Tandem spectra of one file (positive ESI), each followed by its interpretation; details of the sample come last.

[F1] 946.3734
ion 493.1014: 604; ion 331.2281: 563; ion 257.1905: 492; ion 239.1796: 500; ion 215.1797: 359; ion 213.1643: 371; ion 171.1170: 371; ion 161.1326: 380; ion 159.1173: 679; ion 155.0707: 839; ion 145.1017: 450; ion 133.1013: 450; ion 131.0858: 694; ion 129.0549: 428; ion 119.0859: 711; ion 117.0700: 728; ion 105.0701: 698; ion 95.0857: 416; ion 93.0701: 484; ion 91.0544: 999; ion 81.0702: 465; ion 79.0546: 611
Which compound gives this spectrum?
Fragments with one fitting formula: 171.1170 C13H15+, 161.1326 C12H17+, 159.1173 C12H15+, 155.0707 C8H11O3+, 145.1017 C11H13+, 133.1013 C10H13+, 131.0858 C10H11+, 129.0549 C6H9O3+, 119.0859 C9H11+, 117.0700 C9H9+, 105.0701 C8H9+, 95.0857 C7H11+, 93.0701 C7H9+, 91.0544 C7H7+, 81.0702 C6H9+, 79.0546 C6H7+. Possible markers: 91.0544 (benzyl or tropylium). Formula: undetermined. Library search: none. RT 689 s.

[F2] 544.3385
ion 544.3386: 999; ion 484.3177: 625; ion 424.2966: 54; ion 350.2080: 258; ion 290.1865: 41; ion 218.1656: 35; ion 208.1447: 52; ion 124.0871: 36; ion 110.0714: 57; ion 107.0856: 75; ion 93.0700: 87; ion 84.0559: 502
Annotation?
Ion C30H46N3O6+, likely [M+H]+ of C30H45N3O6; structure open. RT 576 s.
Peak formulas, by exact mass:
- 84.0559 C3H6N3+
- 93.0700 C7H9+
- 107.0856 C8H11+
- 110.0714 C5H8N3+
- 124.0871 C6H10N3+
- 208.1447 C11H18N3O+
- 218.1656 C13H20N3+
- 290.1865 C16H24N3O2+
- 350.2080 C18H28N3O4+ (loss of C12H18O2)
- 424.2966 C26H38N3O2+ (loss of C4H8O4)
- 484.3177 C28H42N3O4+ (loss of C2H4O2)
- 544.3386 precursor

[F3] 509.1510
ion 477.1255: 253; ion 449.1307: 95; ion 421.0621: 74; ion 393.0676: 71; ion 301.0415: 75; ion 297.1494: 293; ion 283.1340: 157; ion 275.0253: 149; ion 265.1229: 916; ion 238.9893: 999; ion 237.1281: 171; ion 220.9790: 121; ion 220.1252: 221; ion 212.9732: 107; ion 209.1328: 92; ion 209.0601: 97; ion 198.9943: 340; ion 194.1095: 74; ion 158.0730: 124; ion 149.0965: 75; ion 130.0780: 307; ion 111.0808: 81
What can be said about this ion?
Probably not a sample metabolite as such: calcium adduct ion, CaC15H32N3O12Na+. RT 670 s.

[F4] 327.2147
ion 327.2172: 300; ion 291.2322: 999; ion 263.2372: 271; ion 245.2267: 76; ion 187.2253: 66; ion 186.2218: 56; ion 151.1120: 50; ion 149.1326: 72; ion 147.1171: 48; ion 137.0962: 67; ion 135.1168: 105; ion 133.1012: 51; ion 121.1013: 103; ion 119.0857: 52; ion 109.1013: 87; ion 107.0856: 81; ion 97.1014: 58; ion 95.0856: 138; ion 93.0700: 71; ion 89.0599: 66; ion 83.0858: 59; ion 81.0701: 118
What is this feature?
Fragments with one fitting formula: 149.1326 C11H17+, 135.1168 C10H15+, 133.1012 C10H13+, 121.1013 C9H13+, 119.0857 C9H11+, 109.1013 C8H13+, 107.0856 C8H11+, 97.1014 C7H13+, 95.0856 C7H11+, 93.0700 C7H9+, 89.0599 C4H9O2+, 83.0858 C6H11+, 81.0701 C6H9+. Formula: undetermined. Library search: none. RT 621 s.

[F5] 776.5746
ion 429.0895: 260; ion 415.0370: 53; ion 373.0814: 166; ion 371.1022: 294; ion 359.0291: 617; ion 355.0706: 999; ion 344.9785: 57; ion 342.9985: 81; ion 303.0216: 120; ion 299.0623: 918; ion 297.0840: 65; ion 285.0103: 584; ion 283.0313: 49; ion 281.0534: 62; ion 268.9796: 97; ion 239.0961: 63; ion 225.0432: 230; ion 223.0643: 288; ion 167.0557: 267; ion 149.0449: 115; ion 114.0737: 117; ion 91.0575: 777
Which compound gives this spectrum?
Likely siloxane background ion. RT 763 s.

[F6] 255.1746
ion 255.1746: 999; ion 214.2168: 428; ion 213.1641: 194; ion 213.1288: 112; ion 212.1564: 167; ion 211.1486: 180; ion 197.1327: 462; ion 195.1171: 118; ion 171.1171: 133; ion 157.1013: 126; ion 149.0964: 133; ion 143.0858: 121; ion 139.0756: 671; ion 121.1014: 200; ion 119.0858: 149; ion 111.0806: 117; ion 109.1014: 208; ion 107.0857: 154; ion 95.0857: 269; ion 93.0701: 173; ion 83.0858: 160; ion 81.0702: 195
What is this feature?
The ion is C18H23O+. RT 628 s.
Peak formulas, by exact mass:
- 81.0702 C6H9+ (loss of C12H14O)
- 83.0858 C6H11+ (loss of C12H12O)
- 93.0701 C7H9+ (loss of C11H14O)
- 95.0857 C7H11+ (loss of C11H12O)
- 107.0857 C8H11+ (loss of C10H12O)
- 109.1014 C8H13+ (loss of C10H10O)
- 111.0806 C7H11O+ (loss of C11H12)
- 119.0858 C9H11+ (loss of C9H12O)
- 121.1014 C9H13+ (loss of C9H10O)
- 143.0858 C11H11+ (loss of C7H12O)
- 149.0964 C10H13O+ (loss of C8H10)
- 157.1013 C12H13+ (loss of C6H10O)
- 171.1171 C13H15+ (loss of C5H8O)
- 195.1171 C15H15+ (loss of C3H8O)
- 197.1327 C15H17+ (loss of C3H6O)
- 211.1486 C16H19+ (loss of C2H4O)
- 212.1564 C16H20+•
- 213.1288 C15H17O+ (loss of C3H6)
- 213.1641 C16H21+ (loss of C2H2O)
- 255.1746 precursor

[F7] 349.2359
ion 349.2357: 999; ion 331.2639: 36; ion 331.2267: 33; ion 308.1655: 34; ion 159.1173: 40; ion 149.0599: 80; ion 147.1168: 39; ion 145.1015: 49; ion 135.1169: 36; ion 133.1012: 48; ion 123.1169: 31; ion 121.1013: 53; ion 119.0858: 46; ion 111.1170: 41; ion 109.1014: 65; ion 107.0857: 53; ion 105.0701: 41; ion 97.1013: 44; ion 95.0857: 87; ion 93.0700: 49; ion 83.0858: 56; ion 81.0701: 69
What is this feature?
Tentative composition C19H34NaO4+. Another ion of the same compound would help confirm this. RT 622 s.
Peak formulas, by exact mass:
- 81.0701 C6H9+
- 83.0858 C6H11+
- 93.0700 C7H9+
- 95.0857 C7H11+
- 97.1013 C7H13+
- 105.0701 C8H9+
- 107.0857 C8H11+
- 109.1014 C8H13+
- 111.1170 C8H15+
- 119.0858 C9H11+
- 121.1013 C9H13+
- 123.1169 C9H15+
- 133.1012 C10H13+
- 135.1169 C10H15+
- 145.1015 C11H13+
- 147.1168 C11H15+
- 149.0599 C9H9O2+
- 159.1173 C12H15+ (loss of C7H19NaO4)
- 349.2357 precursor

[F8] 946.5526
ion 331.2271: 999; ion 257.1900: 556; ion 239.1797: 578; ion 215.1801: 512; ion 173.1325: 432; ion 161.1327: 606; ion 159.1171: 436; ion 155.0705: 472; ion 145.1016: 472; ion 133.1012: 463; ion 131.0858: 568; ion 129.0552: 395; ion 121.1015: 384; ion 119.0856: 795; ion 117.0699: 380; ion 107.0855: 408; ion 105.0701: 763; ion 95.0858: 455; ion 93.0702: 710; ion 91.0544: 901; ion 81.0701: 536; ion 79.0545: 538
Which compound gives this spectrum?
Fragments with one fitting formula: 173.1325 C13H17+, 161.1327 C12H17+, 159.1171 C12H15+, 155.0705 C8H11O3+, 145.1016 C11H13+, 133.1012 C10H13+, 131.0858 C10H11+, 129.0552 C6H9O3+, 121.1015 C9H13+, 119.0856 C9H11+, 117.0699 C9H9+, 107.0855 C8H11+, 105.0701 C8H9+, 95.0858 C7H11+, 93.0702 C7H9+, 91.0544 C7H7+, 81.0701 C6H9+, 79.0545 C6H7+. Possible markers: 91.0544 (benzyl or tropylium). Formula: undetermined. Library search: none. RT 671 s.

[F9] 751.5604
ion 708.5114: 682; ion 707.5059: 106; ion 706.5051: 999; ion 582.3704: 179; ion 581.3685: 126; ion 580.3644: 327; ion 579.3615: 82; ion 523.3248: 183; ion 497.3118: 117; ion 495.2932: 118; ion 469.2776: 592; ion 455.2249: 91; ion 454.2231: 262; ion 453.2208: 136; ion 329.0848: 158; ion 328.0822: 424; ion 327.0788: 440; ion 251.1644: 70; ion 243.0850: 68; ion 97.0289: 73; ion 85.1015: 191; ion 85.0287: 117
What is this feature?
Fragments with one fitting formula: 97.0289 C5H5O2+, 85.1015 C6H13+, 85.0287 C4H5O2+. Formula: undetermined. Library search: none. RT 782 s.

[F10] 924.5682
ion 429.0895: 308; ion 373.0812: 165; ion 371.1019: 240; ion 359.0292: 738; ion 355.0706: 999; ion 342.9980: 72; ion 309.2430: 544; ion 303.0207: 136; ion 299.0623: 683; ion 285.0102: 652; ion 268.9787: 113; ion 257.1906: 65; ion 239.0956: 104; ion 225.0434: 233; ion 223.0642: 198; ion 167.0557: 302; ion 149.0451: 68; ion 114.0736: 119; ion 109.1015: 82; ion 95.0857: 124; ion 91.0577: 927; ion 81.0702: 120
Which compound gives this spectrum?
Likely siloxane background ion. RT 682 s.

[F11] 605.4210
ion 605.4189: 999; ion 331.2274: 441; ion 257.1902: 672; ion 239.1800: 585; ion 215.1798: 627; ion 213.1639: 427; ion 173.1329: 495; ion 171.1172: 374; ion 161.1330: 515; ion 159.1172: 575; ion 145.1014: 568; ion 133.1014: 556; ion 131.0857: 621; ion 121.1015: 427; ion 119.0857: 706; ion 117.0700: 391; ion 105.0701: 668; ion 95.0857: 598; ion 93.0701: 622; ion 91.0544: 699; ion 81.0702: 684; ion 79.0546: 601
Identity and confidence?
Tentative formulas, best first: C39H57O5+ 0.83. If right, neutral C39H56O5, [M+H]+. Under C39H57O5+: fragment formulas: 331.2274 C21H31O3+, 257.1902 C18H25O+, 239.1800 C18H23+, 215.1798 C16H23+, 213.1639 C16H21+, 173.1329 C13H17+, 171.1172 C13H15+, 161.1330 C12H17+, 159.1172 C12H15+, 145.1014 C11H13+, 133.1014 C10H13+, 131.0857 C10H11+, 121.1015 C9H13+, 119.0857 C9H11+, 117.0700 C9H9+, 105.0701 C8H9+, 95.0857 C7H11+, 93.0701 C7H9+, 91.0544 C7H7+, 81.0702 C6H9+, 79.0546 C6H7+. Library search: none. RT 686 s.

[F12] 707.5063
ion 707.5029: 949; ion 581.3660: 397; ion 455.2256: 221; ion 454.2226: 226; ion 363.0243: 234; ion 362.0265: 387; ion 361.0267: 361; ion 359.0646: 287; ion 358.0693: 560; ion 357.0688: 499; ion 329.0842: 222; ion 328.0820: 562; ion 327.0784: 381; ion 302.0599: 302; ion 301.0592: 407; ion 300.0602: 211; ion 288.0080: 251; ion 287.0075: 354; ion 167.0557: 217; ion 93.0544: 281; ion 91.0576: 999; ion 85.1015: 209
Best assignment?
Fragments with one fitting formula: 93.0544 C3H9O3+, 85.1015 C6H13+. Formula: undetermined. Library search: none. RT 719 s.

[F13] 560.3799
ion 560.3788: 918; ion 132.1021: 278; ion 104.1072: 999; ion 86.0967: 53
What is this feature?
Fragments with one fitting formula: 132.1021 C6H14NO2+, 104.1072 C5H14NO+, 86.0967 C5H12N+. Possible markers: 104.1072 (choline). Tentative formulas, best first: C29H54NO9+ 0.87. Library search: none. RT 625 s.

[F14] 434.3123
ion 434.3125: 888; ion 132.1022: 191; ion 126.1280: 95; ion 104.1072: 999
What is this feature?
Tentative composition C22H44NO7+. RT 560 s.
Peak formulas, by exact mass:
- 104.1072 C5H14NO+
- 126.1280 C8H16N+
- 132.1022 C6H14NO2+
- 434.3125 precursor

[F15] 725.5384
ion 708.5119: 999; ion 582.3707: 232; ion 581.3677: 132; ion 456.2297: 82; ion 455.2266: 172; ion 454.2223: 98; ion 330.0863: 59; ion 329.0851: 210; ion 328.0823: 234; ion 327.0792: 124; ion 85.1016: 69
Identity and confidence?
Losses from the precursor: NH3 to 708.5119. Fragments with one fitting formula: 85.1016 C6H13+. Formula: undetermined. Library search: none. RT 770 s.

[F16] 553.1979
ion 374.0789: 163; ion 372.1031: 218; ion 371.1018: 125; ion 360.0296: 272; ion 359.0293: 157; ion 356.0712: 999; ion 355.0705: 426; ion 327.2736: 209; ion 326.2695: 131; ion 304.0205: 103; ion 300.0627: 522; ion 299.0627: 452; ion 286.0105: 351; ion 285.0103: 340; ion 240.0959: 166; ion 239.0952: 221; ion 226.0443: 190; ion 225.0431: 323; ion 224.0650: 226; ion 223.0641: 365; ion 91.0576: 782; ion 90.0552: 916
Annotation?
Fragments with one fitting formula: 90.0552 C3H8NO2+. Formula: undetermined. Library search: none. RT 741 s.

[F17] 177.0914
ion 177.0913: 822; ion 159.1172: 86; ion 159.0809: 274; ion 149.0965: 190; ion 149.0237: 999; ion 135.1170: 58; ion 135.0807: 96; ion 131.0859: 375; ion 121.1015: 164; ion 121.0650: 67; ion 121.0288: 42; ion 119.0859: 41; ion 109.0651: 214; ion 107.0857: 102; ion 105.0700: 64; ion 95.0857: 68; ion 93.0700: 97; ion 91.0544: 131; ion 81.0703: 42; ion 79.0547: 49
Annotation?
The ion is C11H13O2+. RT 566 s.
Peak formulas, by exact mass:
- 79.0547 C6H7+ (loss of C5H6O2)
- 81.0703 C6H9+ (loss of C5H4O2)
- 91.0544 C7H7+ (loss of C4H6O2)
- 93.0700 C7H9+ (loss of C4H4O2)
- 95.0857 C7H11+ (loss of C4H2O2)
- 105.0700 C8H9+ (loss of C3H4O2)
- 107.0857 C8H11+ (loss of C3H2O2)
- 109.0651 C7H9O+ (loss of C4H4O)
- 119.0859 C9H11+ (loss of C2H2O2)
- 121.0288 C7H5O2+ (loss of C4H8)
- 121.0650 C8H9O+ (loss of C3H4O)
- 121.1015 C9H13+ (loss of C2O2)
- 131.0859 C10H11+ (loss of CH2O2)
- 135.0807 C9H11O+ (loss of C2H2O)
- 149.0965 C10H13O+ (loss of CO)
- 159.0809 C11H11O+ (loss of H2O)
- 177.0913 precursor

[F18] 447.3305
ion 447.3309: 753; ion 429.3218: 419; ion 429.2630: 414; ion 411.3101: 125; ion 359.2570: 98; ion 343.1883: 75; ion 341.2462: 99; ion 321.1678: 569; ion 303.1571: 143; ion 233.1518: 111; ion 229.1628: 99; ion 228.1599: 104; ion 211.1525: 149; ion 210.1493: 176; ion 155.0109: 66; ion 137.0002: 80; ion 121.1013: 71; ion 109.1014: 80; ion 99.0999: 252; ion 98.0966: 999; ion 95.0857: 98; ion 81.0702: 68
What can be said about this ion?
The ion is C27H44NO4+. What was isolated is the M+1 isotope of that ion. RT 614 s.

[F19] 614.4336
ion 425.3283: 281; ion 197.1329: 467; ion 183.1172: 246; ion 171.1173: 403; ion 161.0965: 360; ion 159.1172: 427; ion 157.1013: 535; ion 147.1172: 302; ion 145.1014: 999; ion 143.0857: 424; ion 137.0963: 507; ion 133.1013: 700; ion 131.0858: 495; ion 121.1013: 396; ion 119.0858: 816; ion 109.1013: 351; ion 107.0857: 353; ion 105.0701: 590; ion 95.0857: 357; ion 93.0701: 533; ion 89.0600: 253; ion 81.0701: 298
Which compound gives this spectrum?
Fragments with one fitting formula: 171.1173 C13H15+, 159.1172 C12H15+, 157.1013 C12H13+, 147.1172 C11H15+, 145.1014 C11H13+, 143.0857 C11H11+, 137.0963 C9H13O+, 133.1013 C10H13+, 131.0858 C10H11+, 121.1013 C9H13+, 119.0858 C9H11+, 109.1013 C8H13+, 107.0857 C8H11+, 105.0701 C8H9+, 95.0857 C7H11+, 93.0701 C7H9+, 89.0600 C4H9O2+, 81.0701 C6H9+. Possible markers: 89.0600 (polyethylene glycol unit). Tentative formulas, best first: C37H61NO4P+ 0.17. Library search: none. RT 710 s.

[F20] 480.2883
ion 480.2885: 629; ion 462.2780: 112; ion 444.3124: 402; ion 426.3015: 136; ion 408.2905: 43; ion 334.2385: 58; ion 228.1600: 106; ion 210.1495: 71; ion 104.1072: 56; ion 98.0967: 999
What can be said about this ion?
Ion C27H43ClNO4+, likely [M+H]+ of C27H42ClNO4; structure open. RT 609 s.
Peak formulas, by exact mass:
- 98.0967 C6H12N+
- 104.1072 C5H14NO+
- 210.1495 C12H20NO2+
- 228.1600 C12H22NO3+
- 334.2385 C20H32NO3+ (loss of C7H11ClO)
- 408.2905 C27H38NO2+ (loss of H5ClO2)
- 426.3015 C27H40NO3+ (loss of H3ClO)
- 444.3124 C27H42NO4+ (loss of HCl)
- 462.2780 C27H41ClNO3+ (loss of H2O)
- 480.2885 precursor
Ranked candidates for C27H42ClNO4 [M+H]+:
- 0.44 CC1(C)CN(C2CC3(C)C(CCC4C5CCC(C(=O)CCl)C5(C)CC(=O)C43)CC2O)CCO1
- 0.56 not listed

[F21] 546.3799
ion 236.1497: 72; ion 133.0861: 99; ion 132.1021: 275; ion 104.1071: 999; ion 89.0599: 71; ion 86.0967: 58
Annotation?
Tentative composition C32H52NO6+. A better scan would help confirm this. RT 618 s.
Peak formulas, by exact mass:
- 86.0967 C5H12N+
- 104.1071 C5H14NO+
- 132.1021 C6H14NO2+
- 236.1497 C10H22NO5+

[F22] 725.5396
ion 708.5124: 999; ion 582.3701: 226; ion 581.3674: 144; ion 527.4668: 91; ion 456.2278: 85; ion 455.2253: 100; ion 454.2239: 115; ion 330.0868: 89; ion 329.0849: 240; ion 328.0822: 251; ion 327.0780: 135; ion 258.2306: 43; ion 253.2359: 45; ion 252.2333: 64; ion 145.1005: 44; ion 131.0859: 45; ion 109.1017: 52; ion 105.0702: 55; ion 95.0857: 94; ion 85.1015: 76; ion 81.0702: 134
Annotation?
Losses from the precursor: NH3 to 708.5124. Fragments with one fitting formula: 109.1017 C8H13+, 105.0702 C8H9+, 95.0857 C7H11+, 85.1015 C6H13+, 81.0702 C6H9+. Formula: undetermined. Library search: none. RT 739 s.

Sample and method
Source given for the study: environmental samples
Mass spectrometer: Q Exactive
Material: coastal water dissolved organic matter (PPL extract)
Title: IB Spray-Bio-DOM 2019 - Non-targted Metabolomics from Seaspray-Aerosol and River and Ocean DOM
